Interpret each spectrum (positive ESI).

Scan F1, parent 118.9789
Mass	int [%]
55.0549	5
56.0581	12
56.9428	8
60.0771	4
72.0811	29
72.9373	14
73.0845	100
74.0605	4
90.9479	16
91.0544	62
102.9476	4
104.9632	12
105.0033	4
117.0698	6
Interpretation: Losses from the precursor: C2H4 to 90.9479, C2H6O to 72.9373. Eluted at 0.3 min.

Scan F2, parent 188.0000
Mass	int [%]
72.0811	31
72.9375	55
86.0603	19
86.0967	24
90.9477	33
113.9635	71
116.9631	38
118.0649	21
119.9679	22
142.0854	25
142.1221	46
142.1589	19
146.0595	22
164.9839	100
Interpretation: Likely inorganic or metal-containing ion. Estimated probability 0.80. Eluted at 0.3 min.

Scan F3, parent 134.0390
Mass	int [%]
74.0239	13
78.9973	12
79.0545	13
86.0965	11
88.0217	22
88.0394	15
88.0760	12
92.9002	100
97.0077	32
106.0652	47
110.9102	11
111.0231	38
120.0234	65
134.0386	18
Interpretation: Unassigned. Eluted at 0.3 min.

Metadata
MS platform: Q Exactive Plus
Preparation in this study: Standard at 10 uM in 100% LC-MS-grade methanol, run on a C8 column, Q Exactive Plus.
Sample metadata: method: C8 column, Q Exactive Plus; material: octadecenamide; extract: 100% LC-MS-grade methanol; run type: standard; dose: 10 uM
Project: Wildling Project Octadecenamide Standard
Repository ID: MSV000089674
